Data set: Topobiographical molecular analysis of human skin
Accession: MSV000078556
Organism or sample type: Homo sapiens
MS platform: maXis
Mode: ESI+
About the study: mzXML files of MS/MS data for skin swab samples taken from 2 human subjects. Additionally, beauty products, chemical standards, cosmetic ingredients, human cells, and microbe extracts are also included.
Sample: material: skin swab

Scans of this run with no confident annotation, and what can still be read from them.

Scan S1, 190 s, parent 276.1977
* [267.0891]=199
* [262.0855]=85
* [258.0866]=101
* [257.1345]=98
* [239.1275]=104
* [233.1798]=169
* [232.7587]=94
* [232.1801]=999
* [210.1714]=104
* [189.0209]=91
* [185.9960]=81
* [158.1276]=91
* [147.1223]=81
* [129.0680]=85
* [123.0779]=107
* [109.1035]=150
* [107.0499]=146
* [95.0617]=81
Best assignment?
Ion formula probably C17H26NO2+.

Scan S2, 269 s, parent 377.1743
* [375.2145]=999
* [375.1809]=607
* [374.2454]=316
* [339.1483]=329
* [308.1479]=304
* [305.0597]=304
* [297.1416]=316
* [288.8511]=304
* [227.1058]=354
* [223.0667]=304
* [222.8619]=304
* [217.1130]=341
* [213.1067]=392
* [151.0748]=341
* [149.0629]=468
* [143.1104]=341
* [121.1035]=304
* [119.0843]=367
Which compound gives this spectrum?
Ion formula probably C22H26NaO4+. This ion alone may not settle the call.

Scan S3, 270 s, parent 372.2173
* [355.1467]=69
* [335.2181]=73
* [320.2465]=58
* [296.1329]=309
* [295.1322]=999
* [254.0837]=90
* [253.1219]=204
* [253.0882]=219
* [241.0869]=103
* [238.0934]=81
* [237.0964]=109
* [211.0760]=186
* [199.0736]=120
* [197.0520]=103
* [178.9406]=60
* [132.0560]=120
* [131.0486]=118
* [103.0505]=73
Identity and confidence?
Ion formula probably C22H30NO4+.

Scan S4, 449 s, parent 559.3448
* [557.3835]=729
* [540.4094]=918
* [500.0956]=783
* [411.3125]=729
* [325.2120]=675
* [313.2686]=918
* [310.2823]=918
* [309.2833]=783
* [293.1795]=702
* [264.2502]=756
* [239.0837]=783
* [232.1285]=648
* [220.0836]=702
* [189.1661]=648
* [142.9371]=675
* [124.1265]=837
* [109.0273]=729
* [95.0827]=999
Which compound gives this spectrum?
Ion formula probably C26H55O10S+. This ion alone may not settle the call.

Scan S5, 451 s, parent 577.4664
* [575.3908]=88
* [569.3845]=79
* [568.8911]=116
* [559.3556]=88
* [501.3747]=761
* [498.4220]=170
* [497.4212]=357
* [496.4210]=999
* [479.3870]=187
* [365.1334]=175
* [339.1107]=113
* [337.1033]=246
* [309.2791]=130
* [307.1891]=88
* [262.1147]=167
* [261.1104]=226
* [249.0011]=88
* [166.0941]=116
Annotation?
Ion formula probably C32H65O8+. This ion alone may not settle the call. Much of the strong signal is not assigned to this ion.
